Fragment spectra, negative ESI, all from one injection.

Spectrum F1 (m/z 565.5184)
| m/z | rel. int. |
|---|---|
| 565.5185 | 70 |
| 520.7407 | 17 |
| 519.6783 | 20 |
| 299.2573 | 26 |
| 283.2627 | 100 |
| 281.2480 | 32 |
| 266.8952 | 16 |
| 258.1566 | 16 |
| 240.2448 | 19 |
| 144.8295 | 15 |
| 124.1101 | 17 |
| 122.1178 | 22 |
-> Tentative composition C36H69O4-. A better scan would help confirm this. Estimated probability 0.87. Observed at 8.8 min. Energy setting: 35.
Peak assignments: m/z 565.5185 precursor; m/z 299.2573 C18H35O3-; m/z 283.2627 C18H35O2-; m/z 281.2480 C18H33O2-

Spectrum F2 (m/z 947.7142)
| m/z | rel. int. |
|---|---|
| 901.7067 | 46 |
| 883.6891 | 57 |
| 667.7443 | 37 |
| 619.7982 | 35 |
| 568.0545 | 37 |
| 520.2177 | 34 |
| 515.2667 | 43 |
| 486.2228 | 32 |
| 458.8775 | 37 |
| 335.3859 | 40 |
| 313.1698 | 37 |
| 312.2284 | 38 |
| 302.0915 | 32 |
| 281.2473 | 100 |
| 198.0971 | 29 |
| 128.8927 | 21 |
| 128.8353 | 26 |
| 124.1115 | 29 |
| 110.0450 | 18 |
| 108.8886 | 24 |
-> Tentative composition C56H97O11-. What was isolated is the M+2 isotope of that ion. Observed at 8.8 min. Energy setting: 35.

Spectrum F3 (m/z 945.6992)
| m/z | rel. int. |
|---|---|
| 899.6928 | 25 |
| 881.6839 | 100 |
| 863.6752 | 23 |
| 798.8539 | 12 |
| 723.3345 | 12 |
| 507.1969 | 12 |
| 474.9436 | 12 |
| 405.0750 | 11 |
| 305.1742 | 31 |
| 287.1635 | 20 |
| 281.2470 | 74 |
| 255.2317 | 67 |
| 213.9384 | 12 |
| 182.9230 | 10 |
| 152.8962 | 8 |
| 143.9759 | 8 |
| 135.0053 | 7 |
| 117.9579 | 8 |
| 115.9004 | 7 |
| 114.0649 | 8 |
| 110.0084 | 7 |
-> Tentative composition C56H97O11-. Estimated probability 0.88. Observed at 8.8 min. Energy setting: 35.
Peak assignments: m/z 899.6928 C55H95O9- loss of CH2O2; m/z 881.6839 C55H93O8- loss of CH2O2 + H2O; m/z 863.6752 C55H91O7- loss of CH6O4; m/z 305.1742 C18H25O4-; m/z 287.1635 C18H23O3-; m/z 281.2470 C18H33O2-; m/z 255.2317 C16H31O2-

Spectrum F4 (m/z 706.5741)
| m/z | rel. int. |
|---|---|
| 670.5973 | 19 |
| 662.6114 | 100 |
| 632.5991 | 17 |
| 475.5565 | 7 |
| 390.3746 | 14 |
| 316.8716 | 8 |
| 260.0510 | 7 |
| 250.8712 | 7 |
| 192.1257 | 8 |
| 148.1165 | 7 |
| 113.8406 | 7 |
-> Tentative composition C40H81ClNO6-. This ion alone may not settle the call. Much of the strong signal is not assigned to this ion. Observed at 8.8 min. Energy setting: 35.

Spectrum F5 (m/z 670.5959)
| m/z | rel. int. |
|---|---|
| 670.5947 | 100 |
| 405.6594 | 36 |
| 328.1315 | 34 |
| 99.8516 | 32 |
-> Tentative composition C40H80NO6-. A better scan would help confirm this. Observed at 8.8 min. Energy setting: 35.

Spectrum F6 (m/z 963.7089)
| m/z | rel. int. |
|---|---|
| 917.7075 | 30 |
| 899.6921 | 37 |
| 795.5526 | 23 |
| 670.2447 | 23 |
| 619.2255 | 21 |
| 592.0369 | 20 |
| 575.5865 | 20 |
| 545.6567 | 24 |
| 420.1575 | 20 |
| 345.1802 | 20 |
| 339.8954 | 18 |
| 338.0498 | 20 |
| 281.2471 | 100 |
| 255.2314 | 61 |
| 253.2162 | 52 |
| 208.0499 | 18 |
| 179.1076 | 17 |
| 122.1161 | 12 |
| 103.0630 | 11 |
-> Precursor loses CH2O2 to 917.7075, CH2O2 + H2O to 899.6921. Observed at 8.8 min. Energy setting: 35.

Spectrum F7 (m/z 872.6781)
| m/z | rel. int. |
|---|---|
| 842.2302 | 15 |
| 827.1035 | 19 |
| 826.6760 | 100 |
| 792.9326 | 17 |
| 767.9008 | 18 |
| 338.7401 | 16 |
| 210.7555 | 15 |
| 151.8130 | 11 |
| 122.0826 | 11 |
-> Tentative composition C49H94NO11-. Estimated probability 0.57. Observed at 8.8 min. Energy setting: 35.
Peak assignments: m/z 826.6760 C48H92NO9- loss of CH2O2; m/z 122.0826 C4H12NO3-

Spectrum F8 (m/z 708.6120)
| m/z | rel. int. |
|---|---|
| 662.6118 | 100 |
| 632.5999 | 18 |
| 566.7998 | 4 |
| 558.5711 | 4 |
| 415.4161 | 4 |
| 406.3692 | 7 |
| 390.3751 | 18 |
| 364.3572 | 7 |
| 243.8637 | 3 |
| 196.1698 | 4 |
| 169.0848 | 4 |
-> Likely the lipid Cer 42:2;O3 (C42H81NO4, [M+HCOO]-). Estimated probability 0.70. Observed at 8.8 min. Energy setting: 35.
Peak assignments: m/z 662.6118 C42H80NO4- loss of CH2O2; m/z 632.5999 C41H78NO3- loss of C2H4O3; m/z 406.3692 C26H48NO2-; m/z 390.3751 C26H48NO-; m/z 364.3572 C24H46NO-; m/z 169.0848 C9H13O3-

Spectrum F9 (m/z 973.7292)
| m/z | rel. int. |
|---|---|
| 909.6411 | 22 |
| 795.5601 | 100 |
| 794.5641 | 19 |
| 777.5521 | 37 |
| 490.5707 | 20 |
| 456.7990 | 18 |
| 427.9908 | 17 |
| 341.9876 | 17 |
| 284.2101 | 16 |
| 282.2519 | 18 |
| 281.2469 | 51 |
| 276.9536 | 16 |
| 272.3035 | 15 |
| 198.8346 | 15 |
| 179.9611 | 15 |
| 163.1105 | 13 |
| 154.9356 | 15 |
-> Ion formula C58H101O11-; adduct and structure open. A better scan would help confirm this. Much of the strong signal is not assigned to this ion. Observed at 8.9 min. Energy setting: 35.

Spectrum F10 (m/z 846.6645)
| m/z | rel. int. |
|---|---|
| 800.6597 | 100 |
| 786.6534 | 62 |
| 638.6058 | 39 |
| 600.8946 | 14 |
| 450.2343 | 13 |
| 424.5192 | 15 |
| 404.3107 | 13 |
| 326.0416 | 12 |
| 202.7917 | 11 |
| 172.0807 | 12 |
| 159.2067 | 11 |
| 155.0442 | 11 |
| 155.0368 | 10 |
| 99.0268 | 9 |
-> Ion formula C47H92NO11-; adduct and structure open. A better scan would help confirm this. Estimated probability 0.96. Observed at 8.9 min. Energy setting: 35.
Peak assignments: m/z 800.6597 C46H90NO9- loss of CH2O2; m/z 638.6058 C40H80NO4-; m/z 450.2343 C20H36NO10-

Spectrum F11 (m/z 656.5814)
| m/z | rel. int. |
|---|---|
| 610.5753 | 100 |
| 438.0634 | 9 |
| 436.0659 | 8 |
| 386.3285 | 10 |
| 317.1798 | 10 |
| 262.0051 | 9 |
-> Tentative composition C39H78NO6-. Estimated probability 0.75. Observed at 8.9 min. Energy setting: 35.
Peak assignments: m/z 610.5753 C38H76NO4- loss of CH2O2; m/z 386.3285 C22H44NO4-

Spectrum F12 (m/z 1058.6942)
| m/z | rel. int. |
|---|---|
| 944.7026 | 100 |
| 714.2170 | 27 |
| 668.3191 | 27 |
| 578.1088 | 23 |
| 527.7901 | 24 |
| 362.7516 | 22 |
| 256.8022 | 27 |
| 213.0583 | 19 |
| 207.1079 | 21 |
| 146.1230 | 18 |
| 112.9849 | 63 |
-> Tentative composition C54H101NNaO17-. This ion alone may not settle the call. Estimated probability 0.62. Observed at 8.9 min. Energy setting: 35.
Peak assignments: m/z 112.9849 C2H2NaO4-

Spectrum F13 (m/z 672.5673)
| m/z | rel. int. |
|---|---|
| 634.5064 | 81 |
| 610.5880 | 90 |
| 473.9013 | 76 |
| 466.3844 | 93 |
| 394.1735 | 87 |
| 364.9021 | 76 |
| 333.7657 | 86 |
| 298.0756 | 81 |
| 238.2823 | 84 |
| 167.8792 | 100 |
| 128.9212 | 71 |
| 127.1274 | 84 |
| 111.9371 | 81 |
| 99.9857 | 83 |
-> Reads as inorganic or metal-containing ion. Estimated probability 0.65. Observed at 8.9 min. Energy setting: 35.

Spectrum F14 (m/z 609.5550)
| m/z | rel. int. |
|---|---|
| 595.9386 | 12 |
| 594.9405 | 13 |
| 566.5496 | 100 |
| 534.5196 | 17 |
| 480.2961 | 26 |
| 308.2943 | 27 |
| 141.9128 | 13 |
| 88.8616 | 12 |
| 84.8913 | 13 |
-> Tentative composition C37H73N2O4-. A better scan would help confirm this. Estimated probability 0.84. Observed at 8.9 min. Energy setting: 35.
Peak assignments: m/z 566.5496 C36H72NO3- loss of HNCO; m/z 534.5196 C35H68NO2- loss of C2H5NO2; m/z 308.2943 C20H38NO-

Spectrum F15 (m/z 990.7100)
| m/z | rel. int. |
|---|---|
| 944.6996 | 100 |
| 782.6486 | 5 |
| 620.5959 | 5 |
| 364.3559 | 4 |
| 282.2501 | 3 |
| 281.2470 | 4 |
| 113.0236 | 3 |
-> Ion C53H100NO15-, likely [M+HCOO]- of C52H99NO13; structure open. A better scan would help confirm this. Estimated probability 0.70. Observed at 9.0 min. Energy setting: 35.
Peak assignments: m/z 944.6996 C52H98NO13- loss of CH2O2; m/z 782.6486 C46H88NO8-; m/z 620.5959 C40H78NO3-

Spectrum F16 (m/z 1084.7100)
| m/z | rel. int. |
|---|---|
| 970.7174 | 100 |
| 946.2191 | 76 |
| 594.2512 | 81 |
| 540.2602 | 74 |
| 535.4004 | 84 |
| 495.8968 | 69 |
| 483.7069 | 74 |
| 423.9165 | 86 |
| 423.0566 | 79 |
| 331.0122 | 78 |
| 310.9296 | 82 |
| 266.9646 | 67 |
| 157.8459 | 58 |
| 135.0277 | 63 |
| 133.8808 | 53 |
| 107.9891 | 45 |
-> Tentative composition C56H103NNaO17-. This ion alone may not settle the call. Much of the strong signal is not assigned to this ion. Observed at 9.0 min. Energy setting: 35.

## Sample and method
MS platform: Obitrap ID-X Tribrid
Run type: pooled QC
Method: HILIC, negative ESI, metabolomics
This injection: material: Bone
Dataset: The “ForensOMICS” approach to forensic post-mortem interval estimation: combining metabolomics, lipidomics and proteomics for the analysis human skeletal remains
